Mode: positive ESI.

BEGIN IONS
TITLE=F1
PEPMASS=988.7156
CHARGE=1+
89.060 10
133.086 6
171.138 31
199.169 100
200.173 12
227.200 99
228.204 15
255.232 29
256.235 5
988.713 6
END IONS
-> Fragment formulas: 227.200 C14H27O2+, 199.169 C12H23O2+. C50H102NO17+; most likely C50H98O17 as [M+NH4]+. No structure assigned. (p = 0.75). Eluted at 6.1 min.
Possible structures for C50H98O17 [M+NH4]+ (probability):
  CCCCCCCCCCCC(=O)OCCOCCOCCOCCOCCOCCOCCOCCOCCOCCOCCOCCOCCOCCOC(=O)CCCCCCCCC (in silico) (0.16)
  something else (0.84)

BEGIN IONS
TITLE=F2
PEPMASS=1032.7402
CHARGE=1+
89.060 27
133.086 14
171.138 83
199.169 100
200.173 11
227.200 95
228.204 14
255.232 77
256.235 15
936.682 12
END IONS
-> Small ions: 89.060 C4H9O2+. Commonly read as 89.060 (polyethylene glycol unit), though other structures fit. Formula: undetermined. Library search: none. Eluted at 6.1 min.

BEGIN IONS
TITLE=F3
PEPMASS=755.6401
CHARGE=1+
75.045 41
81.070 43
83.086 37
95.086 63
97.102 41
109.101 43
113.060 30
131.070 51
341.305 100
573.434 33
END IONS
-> Small ions: 109.101 C8H13+, 95.086 C7H11+, 81.070 C6H9+. Formula: undetermined. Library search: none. Eluted at 6.7 min.

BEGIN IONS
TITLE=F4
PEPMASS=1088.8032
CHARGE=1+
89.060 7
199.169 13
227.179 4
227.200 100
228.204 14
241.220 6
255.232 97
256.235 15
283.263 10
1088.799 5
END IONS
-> Assigned ions: 283.263 C18H35O2+, 255.232 C16H31O2+, 227.200 C14H27O2+, 199.169 C12H23O2+. Best ion formula, uncertain: C56H114NO18+. (p = 0.58). Eluted at 6.7 min.
Possible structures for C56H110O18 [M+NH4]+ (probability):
  CCCCCCCCCCCCCC(=O)OCCOCCOCCOCCOCCOCCOCCOCCOCCOCCOCCOCCOCCOCCOCCOC(=O)CCCCCCCCCCC (in silico) (0.18)
  something else (0.82)

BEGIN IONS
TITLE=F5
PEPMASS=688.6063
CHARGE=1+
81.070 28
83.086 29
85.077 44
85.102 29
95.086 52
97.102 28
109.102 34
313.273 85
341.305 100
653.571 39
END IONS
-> Precursor loses H2O + NH3 to 653.571. Peaks explained: 653.571 C40H77O6+, 341.305 C21H41O3+, 313.273 C19H37O3+, 109.102 C8H13+, 95.086 C7H11+, 83.086 C6H11+. [M+NH4]+ of C40H78O7; a weak lead is CCCCCCCCCCCCCCCCCC(=O)OCC(CO)OC(CO)COC(=O)CCCCCCCCCCCCCCC or something close to it. (p = 0.51). Eluted at 6.8 min.
Possible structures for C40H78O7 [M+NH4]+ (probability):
  CCCCCCCCCCCCCCCCCC(=O)OCC(O)COCC(O)COC(=O)CCCCCCCCCCCCCCC (in silico) (0.06)
  CCCCCCCCCCCCCCCCCC(=O)OCC(COC(=O)CCCCCCCCCCCCCCC)OCC(O)CO (0.06)
  CCCCCCCCCCCCCCCCCC(=O)OCC(CO)OC(CO)COC(=O)CCCCCCCCCCCCCCC (0.05)
  CCCCCCCCCCCCCCCCCC(=O)OCC(COCC(O)CO)OC(=O)CCCCCCCCCCCCCCC (in silico) (0.03)
  something else (0.80)

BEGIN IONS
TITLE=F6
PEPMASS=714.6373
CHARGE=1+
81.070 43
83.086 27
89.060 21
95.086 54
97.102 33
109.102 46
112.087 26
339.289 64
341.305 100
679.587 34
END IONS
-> Small ions: 109.102 C8H13+, 95.086 C7H11+, 81.070 C6H9+. Formula: undetermined. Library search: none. Eluted at 6.8 min.

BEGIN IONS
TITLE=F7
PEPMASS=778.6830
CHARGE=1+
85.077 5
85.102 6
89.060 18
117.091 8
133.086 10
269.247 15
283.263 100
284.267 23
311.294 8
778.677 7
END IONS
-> Small ions: 89.060 C4H9O2+, 85.102 C6H13+. Commonly read as 89.060 (polyethylene glycol unit), though other structures fit. Formula: undetermined. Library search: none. Eluted at 6.8 min.

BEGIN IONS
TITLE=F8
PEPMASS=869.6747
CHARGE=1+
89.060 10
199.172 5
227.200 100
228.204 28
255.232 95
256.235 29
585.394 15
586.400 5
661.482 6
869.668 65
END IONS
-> Best ion formula, uncertain: C46H94NO13+. What was isolated is the M+1 isotope of that ion. (p = 0.62). Eluted at 6.8 min.

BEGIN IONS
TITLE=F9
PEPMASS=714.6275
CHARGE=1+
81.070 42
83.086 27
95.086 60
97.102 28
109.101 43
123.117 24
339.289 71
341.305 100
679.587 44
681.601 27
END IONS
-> Small ions: 109.101 C8H13+, 95.086 C7H11+, 81.070 C6H9+. Candidate ion formulas, none certain: C42H84NO7+, score 0.34. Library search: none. Eluted at 7.0 min.

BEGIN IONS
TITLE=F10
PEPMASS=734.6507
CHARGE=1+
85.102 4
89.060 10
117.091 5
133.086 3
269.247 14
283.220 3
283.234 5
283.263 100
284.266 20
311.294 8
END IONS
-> Best ion formula, uncertain: C42H88NO8+. This ion alone may not settle the call. (p = 0.72). Eluted at 7.0 min.

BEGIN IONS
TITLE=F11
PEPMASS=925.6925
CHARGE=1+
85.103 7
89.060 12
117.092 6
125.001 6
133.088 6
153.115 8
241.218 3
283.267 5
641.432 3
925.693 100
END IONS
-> Small ions: 89.060 C4H9O2+. Commonly read as 89.060 (polyethylene glycol unit), though other structures fit. Formula: undetermined. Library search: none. Eluted at 7.1 min.

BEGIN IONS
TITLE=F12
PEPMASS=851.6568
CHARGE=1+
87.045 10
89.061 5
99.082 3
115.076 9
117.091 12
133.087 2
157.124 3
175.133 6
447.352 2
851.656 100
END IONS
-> Small ions: 115.076 C6H11O2+, 87.045 C4H7O2+. Formula: undetermined. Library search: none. Eluted at 7.1 min.

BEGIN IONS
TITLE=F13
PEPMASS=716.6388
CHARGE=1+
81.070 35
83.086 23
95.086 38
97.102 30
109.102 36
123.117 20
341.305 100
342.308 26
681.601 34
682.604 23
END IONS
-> Precursor loses H2O + NH3 to 681.601. Peaks explained: 341.305 C21H41O3+, 109.102 C8H13+, 95.086 C7H11+. Best ion formula, uncertain: C42H86NO7+. Eluted at 7.3 min.

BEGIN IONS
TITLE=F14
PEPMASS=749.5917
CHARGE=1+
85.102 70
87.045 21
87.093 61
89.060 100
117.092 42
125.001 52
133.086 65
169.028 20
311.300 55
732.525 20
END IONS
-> Small ions: 89.060 C4H9O2+, 85.102 C6H13+. Commonly read as 89.060 (polyethylene glycol unit), though other structures fit. Formula: undetermined. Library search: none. Eluted at 7.3 min.

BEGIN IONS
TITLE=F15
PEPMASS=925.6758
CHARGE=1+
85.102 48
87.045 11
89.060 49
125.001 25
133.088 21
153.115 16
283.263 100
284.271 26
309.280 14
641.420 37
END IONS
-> Small ions: 89.060 C4H9O2+, 87.045 C4H7O2+, 85.102 C6H13+. Commonly read as 89.060 (polyethylene glycol unit), though other structures fit. Formula: undetermined. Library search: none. Eluted at 7.4 min.

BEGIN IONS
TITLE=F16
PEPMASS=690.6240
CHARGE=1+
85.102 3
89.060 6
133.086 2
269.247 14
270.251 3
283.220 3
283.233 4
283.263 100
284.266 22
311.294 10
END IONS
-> Candidate ion formulas, none certain: C40H84NO7+, score 0.60. Under C40H84NO7+: assigned ions: 283.263 C18H35O2+, 269.247 C17H33O2+. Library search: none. Eluted at 7.4 min.

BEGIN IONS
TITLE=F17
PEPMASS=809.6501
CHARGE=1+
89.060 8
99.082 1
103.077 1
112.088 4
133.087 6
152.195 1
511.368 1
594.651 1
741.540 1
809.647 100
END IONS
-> Small ions: 99.082 C6H11O+, 89.060 C4H9O2+. Commonly read as 89.060 (polyethylene glycol unit), though other structures fit. Formula: undetermined. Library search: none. Eluted at 7.4 min.

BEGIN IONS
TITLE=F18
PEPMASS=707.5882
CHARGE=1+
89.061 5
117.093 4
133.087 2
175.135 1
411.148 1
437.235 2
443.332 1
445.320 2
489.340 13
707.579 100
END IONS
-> Formula: undetermined. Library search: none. Eluted at 7.5 min.

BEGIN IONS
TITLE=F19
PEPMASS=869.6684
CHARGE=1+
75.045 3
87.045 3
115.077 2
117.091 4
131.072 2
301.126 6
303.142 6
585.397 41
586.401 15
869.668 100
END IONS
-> Small ions: 87.045 C4H7O2+, 75.045 C3H7O2+. Formula: undetermined. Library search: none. Eluted at 7.5 min.

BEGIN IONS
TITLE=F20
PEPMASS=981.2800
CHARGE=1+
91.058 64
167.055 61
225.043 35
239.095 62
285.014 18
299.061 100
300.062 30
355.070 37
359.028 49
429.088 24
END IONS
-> Likely siloxane background ion. (p = 0.95). Eluted at 7.6 min.

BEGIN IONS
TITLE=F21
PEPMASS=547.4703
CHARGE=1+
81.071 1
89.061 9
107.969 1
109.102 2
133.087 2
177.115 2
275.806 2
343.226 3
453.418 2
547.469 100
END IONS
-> Small ions: 81.071 C6H9+. Formula: undetermined. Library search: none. Eluted at 7.6 min.

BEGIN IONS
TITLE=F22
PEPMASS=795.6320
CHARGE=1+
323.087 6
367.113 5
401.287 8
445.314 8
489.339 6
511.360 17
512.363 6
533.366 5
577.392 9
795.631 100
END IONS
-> C45H88NaO9+; most likely C45H88O9 as [M+Na]+. No structure assigned. Class: Glycerolipids. This scan alone may not settle the call. (p = 0.79). Eluted at 7.7 min.

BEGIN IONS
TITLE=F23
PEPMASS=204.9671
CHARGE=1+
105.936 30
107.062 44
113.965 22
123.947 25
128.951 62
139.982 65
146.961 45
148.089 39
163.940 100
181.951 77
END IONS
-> Likely inorganic or metal-containing ion. (p = 0.80). Eluted at 8.3 min.

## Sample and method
Listed for the study as a whole: Homo sapiens, environmental samples
Acquired on: Orbitrap (Q-Exactive)
Study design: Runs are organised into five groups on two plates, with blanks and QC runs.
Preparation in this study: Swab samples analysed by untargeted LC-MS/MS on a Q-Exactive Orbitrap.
This injection: material: swab
